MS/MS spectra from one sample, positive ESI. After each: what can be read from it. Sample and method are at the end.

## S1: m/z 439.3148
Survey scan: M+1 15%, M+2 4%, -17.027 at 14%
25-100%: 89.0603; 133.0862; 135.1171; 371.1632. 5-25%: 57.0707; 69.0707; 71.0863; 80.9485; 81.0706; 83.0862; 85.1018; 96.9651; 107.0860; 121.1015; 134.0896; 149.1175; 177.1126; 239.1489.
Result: Fragments with one fitting formula: 149.1175 C7H17O3+, 133.0862 C6H13O3+, 107.0860 C8H11+, 89.0603 C4H9O2+, 85.1018 C6H13+, 83.0862 C6H11+, 81.0706 C6H9+, 71.0863 C5H11+, 69.0707 C5H9+, 57.0707 C4H9+. Commonly read as 133.0862 (polyethylene glycol unit), 89.0603 (polyethylene glycol unit), though other structures fit. No formula scored well. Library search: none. Observed at 3.0 min. Collision energy 27.5.

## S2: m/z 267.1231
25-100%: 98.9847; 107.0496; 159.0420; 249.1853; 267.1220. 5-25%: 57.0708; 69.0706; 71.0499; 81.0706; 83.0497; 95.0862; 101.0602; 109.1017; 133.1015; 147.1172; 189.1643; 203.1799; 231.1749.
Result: Tentative composition C14H19O5+. May be an in-source fragment. The spectrum may be mixed. Observed at 3.5 min. Collision energy 27.5.
Peaks:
267.1220 C14H19O5+ (precursor)
147.1172 C11H15+
133.1015 C10H13+
109.1017 C8H13+
107.0496 C7H7O+
101.0602 C5H9O2+
95.0862 C7H11+
83.0497 C5H7O+
81.0706 C6H9+
71.0499 C4H7O+
69.0706 C5H9+
57.0708 C4H9+

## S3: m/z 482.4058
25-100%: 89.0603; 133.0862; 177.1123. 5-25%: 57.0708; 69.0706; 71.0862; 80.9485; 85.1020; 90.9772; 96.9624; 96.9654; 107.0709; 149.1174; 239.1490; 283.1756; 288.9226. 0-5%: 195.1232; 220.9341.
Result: C25H56NO7+; most likely C25H52O7 as [M+NH4]+. No structure assigned. Likely class: Organooxygen compounds. Observed at 10.6 min. Collision energy 27.5.
Possible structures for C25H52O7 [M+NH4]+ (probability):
CCCCCCCCCCCCCOCCOCCOCCOCCOCCOCCO (0.15)
CCCCCCCCCCCC(C)OCCOCCOCCOCCOCCOCCO (in silico) (0.08)
something else (0.77)
Peaks:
283.1756 C12H27O7+
149.1174 C7H17O3+
107.0709 C4H11O3+
85.1020 C6H13+
71.0862 C5H11+
69.0706 C5H9+
57.0708 C4H9+

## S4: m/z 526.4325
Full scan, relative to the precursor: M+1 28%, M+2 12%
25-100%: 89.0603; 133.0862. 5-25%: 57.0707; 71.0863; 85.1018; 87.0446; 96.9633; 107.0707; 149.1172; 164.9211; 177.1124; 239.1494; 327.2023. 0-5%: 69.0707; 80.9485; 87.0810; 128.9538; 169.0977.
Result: C27H60NO8+; most likely C27H56O8 as [M+NH4]+. No structure assigned. Likely class: Organooxygen compounds. Observed at 10.0 min. Collision energy 27.5.
Possible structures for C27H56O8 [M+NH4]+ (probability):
CCCCCCCCCCCCCOCCOCCOCCOCCOCCOCCOCCO (0.13)
CC(C)CCCCCCCCCCOCCOCCOCCOCCOCCOCCOCCO (0.07)
CCCCCCCCCCCC(C)OCCOCCOCCOCCOCCOCCOCCO (in silico) (0.04)
something else (0.76)
Peaks:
327.2023 C14H31O8+
239.1494 C10H23O6+
149.1172 C7H17O3+
107.0707 C4H11O3+
87.0810 C5H11O+
87.0446 C4H7O2+
85.1018 C6H13+
71.0863 C5H11+
69.0707 C5H9+
57.0707 C4H9+

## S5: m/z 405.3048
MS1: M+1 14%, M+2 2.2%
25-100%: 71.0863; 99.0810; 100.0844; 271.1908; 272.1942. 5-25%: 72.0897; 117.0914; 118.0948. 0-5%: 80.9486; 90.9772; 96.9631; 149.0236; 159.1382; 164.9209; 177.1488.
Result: Composition C21H42NO6+; not identified further. The selected precursor is its M+1 isotope peak. Observed at 3.8 min. Collision energy 27.5.

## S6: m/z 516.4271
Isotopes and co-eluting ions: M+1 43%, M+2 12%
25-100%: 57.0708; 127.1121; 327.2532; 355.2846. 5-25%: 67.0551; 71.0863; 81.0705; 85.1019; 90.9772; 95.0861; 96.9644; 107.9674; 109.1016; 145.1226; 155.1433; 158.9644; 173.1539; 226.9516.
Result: Composition C29H58NO6+; not identified further. Likely class: Glycerolipids. Observed at 10.1 min. Collision energy 27.5.
Peaks:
173.1539 C10H21O2+
155.1433 C10H19O+
145.1226 C8H17O2+
127.1121 C8H15O+
109.1016 C8H13+
95.0861 C7H11+
85.1019 C6H13+
81.0705 C6H9+
71.0863 C5H11+
67.0551 C5H7+
57.0708 C4H9+

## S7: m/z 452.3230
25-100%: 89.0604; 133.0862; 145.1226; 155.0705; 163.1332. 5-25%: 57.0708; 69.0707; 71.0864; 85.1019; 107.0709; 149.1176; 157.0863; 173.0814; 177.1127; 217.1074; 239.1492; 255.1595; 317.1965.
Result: [M+NH4]+ of C22H42O8, probably Bis[2-(2-butoxyethoxy)ethyl] hexandioate, CCCCOCCOCCOC(=O)CCCCC(=O)OCCOCCOCCCC. The spectrum may be mixed. Observed at 3.9 min. Collision energy 27.5.
Possible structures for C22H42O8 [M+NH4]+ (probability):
Bis[2-(2-butoxyethoxy)ethyl] hexandioate, CCCCOCCOCCOC(=O)CCCCC(=O)OCCOCCOCCCC (0.71)
something else (0.29)
Peaks:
239.1492 C10H23O6+
217.1074 C10H17O5+
177.1127 C8H17O4+
173.0814 C8H13O4+
163.1332 C8H19O3+ (*OCCOCCOCCCC)
157.0863 C8H13O3+
155.0705 C8H11O3+
149.1176 C7H17O3+
145.1226 C8H17O2+ (*CCOCCOCCCC)
133.0862 C6H13O3+
107.0709 C4H11O3+
89.0604 C4H9O2+
85.1019 C6H13+
71.0864 C5H11+
69.0707 C5H9+
57.0708 C4H9+ (*CCCC)

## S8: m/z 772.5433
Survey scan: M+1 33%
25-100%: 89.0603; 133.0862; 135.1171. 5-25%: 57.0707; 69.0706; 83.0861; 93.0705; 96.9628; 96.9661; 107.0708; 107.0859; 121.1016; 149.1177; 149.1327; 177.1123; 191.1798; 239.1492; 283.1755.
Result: Tentative composition C38H78NO14+. This spectrum alone may not be enough to confirm it. Observed at 7.7 min. Collision energy 27.5.
Peaks:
283.1755 C12H27O7+
239.1492 C10H23O6+
191.1798 C14H23+
177.1123 C8H17O4+
149.1327 C11H17+
149.1177 C7H17O3+
133.0862 C6H13O3+
107.0859 C8H11+
107.0708 C4H11O3+
93.0705 C7H9+
89.0603 C4H9O2+
83.0861 C6H11+
69.0706 C5H9+
57.0707 C4H9+

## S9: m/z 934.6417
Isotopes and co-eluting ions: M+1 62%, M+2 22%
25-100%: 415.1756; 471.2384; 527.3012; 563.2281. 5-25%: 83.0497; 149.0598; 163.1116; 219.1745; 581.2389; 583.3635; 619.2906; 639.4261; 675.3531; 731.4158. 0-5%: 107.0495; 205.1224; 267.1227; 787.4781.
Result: [M+NH4]+ of C56H84O10; best candidate, uncertain: CC(C)(C)c1cc(CCC(=O)OCC(CO)(COC(=O)CCc2cc(C(C)(C)C)c(O)c(C(C)(C)C)c2)COC(=O)CCc2cc(C(C)(C)C)c(O)c(C(C)(C)C)c2)cc(C(C)(C)C)c1O. Observed at 5.9 min. Collision energy 27.5.
Possible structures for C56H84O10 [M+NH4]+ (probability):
CC(C)(C)c1cc(CCC(=O)OCC(CO)(COC(=O)CCc2cc(C(C)(C)C)c(O)c(C(C)(C)C)c2)COC(=O)CCc2cc(C(C)(C)C)c(O)c(C(C)(C)C)c2)cc(C(C)(C)C)c1O (0.70)
something else (0.30)
Peaks:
639.4261 C39H59O7+
583.3635 C35H51O7+
581.2389 C32H37O10+
527.3012 C31H43O7+
471.2384 C27H35O7+
415.1756 C23H27O7+
219.1745 C15H23O+
163.1116 C11H15O+
149.0598 C9H9O2+
83.0497 C5H7O+

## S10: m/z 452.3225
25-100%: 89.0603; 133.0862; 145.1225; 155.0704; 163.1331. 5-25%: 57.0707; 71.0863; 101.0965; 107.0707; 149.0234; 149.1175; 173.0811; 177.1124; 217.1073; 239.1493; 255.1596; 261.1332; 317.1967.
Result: [M+NH4]+ of C22H42O8, probably Bis[2-(2-butoxyethoxy)ethyl] hexandioate, CCCCOCCOCCOC(=O)CCCCC(=O)OCCOCCOCCCC. The spectrum may be mixed. Observed at 4.8 min. Collision energy 27.5.
Possible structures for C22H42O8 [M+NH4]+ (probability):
Bis[2-(2-butoxyethoxy)ethyl] hexandioate, CCCCOCCOCCOC(=O)CCCCC(=O)OCCOCCOCCCC (0.72)
something else (0.28)
Peaks:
239.1493 C10H23O6+
217.1073 C10H17O5+
177.1124 C8H17O4+
173.0811 C8H13O4+
163.1331 C8H19O3+ (*OCCOCCOCCCC)
155.0704 C8H11O3+
149.1175 C7H17O3+
149.0234 C8H5O3+
145.1225 C8H17O2+ (*CCOCCOCCCC)
133.0862 C6H13O3+
107.0707 C4H11O3+
101.0965 C6H13O+ (*CCOCCCC)
89.0603 C4H9O2+
71.0863 C5H11+
57.0707 C4H9+ (*CCCC)

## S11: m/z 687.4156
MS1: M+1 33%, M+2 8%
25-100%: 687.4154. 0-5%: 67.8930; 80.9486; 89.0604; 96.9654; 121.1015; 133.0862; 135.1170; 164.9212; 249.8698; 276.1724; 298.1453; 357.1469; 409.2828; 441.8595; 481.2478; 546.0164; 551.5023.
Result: Fragments with one fitting formula: 133.0862 C6H13O3+, 89.0604 C4H9O2+. Commonly read as 133.0862 (polyethylene glycol unit), 89.0604 (polyethylene glycol unit), though other structures fit. No formula scored well. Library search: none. Observed at 7.1 min. Collision energy 27.5.

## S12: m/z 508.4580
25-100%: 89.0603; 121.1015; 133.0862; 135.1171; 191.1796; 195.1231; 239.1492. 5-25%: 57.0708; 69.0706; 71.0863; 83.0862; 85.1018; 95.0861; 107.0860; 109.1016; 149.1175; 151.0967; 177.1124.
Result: Tentative composition C28H62NO6+. This spectrum alone may not be enough to confirm it. The spectrum may be mixed. Observed at 6.6 min. Collision energy 27.5.
Possible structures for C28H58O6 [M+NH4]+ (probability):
2-[2-[2-[2-(2-octadecoxyethoxy)ethoxy]ethoxy]ethoxy]ethanol, CCCCCCCCCCCCCCCCCCOCCOCCOCCOCCOCCO (0.32)
something else (0.68)
Peaks:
239.1492 C10H23O6+
195.1231 C8H19O5+
191.1796 C14H23+
151.0967 C6H15O4+
149.1175 C7H17O3+
109.1016 C8H13+
107.0860 C8H11+
95.0861 C7H11+
85.1018 C6H13+
83.0862 C6H11+
71.0863 C5H11+
69.0706 C5H9+
57.0708 C4H9+

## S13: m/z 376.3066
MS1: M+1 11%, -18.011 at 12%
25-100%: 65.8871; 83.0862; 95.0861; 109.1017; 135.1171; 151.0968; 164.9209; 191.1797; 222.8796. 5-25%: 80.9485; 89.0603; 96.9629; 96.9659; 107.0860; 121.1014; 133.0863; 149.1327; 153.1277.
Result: Tentative composition C20H42NO5+. Observed at 4.2 min. Collision energy 27.5.
Peaks:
191.1797 C14H23+
153.1277 C10H17O+
151.0968 C6H15O4+
149.1327 C11H17+
109.1017 C8H13+
107.0860 C8H11+
95.0861 C7H11+
83.0862 C6H11+

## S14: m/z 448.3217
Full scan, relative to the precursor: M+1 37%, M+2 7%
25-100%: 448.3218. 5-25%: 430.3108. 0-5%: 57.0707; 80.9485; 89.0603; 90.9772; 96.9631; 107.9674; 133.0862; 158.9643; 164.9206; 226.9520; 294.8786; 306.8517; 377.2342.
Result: Fragments with one fitting formula: 133.0862 C6H13O3+, 89.0603 C4H9O2+, 57.0707 C4H9+. Commonly read as 89.0603 (polyethylene glycol unit), though other structures fit. No formula scored well. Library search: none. Observed at 5.1 min. Collision energy 27.5.

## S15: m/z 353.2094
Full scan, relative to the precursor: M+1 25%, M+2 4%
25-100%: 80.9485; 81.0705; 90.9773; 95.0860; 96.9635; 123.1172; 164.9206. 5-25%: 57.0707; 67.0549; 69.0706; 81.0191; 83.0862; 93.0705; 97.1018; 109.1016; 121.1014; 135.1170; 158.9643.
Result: Composition C18H34KO4+; not identified further. Another ion of the same compound would help confirm this. Observed at 3.6 min. Collision energy 27.5.

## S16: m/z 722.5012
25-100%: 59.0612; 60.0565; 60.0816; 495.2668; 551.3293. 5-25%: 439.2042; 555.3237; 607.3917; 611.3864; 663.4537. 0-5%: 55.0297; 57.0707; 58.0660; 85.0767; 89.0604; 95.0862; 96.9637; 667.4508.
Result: Fragments with one fitting formula: 60.0816 C3H10N+, 59.0612 C2H7N2+. No formula scored well. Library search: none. The spectrum may be mixed. Observed at 10.6 min. Collision energy 27.5.

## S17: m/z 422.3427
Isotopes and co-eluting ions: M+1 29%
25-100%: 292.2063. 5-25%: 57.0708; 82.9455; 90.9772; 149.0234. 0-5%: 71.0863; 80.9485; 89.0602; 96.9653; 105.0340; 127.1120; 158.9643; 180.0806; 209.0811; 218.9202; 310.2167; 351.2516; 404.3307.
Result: Candidate ion formulas, none certain: C29H44NO+, score 0.93. If C29H44NO+: fragment formulas: 292.2063 C21H26N+, 57.0708 C4H9+. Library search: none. Observed at 8.8 min. Collision energy 27.5.

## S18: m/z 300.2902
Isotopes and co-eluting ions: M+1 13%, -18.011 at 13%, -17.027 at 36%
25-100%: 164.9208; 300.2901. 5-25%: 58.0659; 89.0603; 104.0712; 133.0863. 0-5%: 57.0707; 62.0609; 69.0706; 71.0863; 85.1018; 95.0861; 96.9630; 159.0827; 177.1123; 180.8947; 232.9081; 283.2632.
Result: Composition C18H38NO2+; not identified further. Observed at 7.7 min. Collision energy 27.5.

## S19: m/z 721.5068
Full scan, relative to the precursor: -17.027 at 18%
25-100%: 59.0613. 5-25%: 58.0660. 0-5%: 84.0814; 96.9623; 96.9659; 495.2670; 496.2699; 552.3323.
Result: Fragments with one fitting formula: 59.0613 C2H7N2+, 58.0660 C3H8N+. No formula scored well. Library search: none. Observed at 10.6 min. Collision energy 27.5.

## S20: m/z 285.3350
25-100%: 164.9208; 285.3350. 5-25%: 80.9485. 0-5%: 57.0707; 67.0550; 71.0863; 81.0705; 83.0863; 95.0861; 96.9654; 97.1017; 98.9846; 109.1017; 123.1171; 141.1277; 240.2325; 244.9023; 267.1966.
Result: Fragments with one fitting formula: 83.0863 C6H11+, 81.0705 C6H9+, 71.0863 C5H11+, 57.0707 C4H9+. No formula scored well. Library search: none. The spectrum may be mixed. Observed at 2.9 min. Collision energy 27.5.

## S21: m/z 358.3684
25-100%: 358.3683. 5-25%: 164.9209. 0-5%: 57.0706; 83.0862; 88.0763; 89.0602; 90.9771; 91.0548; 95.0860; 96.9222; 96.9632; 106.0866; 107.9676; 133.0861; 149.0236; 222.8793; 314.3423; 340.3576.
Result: Composition C22H48NO2+; not identified further. The spectrum may be mixed. Observed at 4.9 min. Collision energy 27.5.

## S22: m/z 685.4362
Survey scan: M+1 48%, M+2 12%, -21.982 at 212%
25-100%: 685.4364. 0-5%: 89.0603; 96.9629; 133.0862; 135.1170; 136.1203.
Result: Composition C42H63NaO4P+; not identified further. Another ion of the same compound would help confirm this. Observed at 10.5 min. Collision energy 27.5.

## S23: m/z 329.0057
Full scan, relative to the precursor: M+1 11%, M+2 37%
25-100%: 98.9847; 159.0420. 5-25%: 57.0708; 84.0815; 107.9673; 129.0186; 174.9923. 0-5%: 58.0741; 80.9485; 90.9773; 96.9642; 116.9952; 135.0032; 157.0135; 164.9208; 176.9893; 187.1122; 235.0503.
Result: Fragments with one fitting formula: 84.0815 C5H10N+, 57.0708 C4H9+. No formula scored well. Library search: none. Observed at 6.6 min. Collision energy 27.5.

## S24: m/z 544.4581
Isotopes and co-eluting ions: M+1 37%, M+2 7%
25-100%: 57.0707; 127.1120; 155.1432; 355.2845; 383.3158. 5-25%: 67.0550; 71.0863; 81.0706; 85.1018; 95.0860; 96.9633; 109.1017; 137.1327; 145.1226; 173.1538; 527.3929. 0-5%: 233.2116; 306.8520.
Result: Composition C31H62NO6+; not identified further. Likely class: Glycerolipids. Observed at 10.4 min. Collision energy 27.5.
Peaks:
173.1538 C10H21O2+
155.1432 C10H19O+
145.1226 C8H17O2+
137.1327 C10H17+
127.1120 C8H15O+
109.1017 C8H13+
95.0860 C7H11+
85.1018 C6H13+
81.0706 C6H9+
71.0863 C5H11+
67.0550 C5H7+
57.0707 C4H9+

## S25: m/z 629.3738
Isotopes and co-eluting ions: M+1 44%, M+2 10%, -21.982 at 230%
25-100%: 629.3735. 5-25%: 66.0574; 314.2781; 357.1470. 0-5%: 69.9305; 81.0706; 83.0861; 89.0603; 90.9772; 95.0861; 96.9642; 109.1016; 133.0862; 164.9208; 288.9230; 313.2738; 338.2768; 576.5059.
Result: Composition C38H55NaO4P+; not identified further. Another ion of the same compound would help confirm this. Observed at 9.6 min. Collision energy 27.5.

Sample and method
Organism: Homo sapiens
MS platform: Thermo Q Exactive Orbitrap
Run details: clinical group: healthy; material: adipose tissue; extract: hexane phase (neutral lipids); extraction phase: HEX; sample source: Abdominal WAT
Project: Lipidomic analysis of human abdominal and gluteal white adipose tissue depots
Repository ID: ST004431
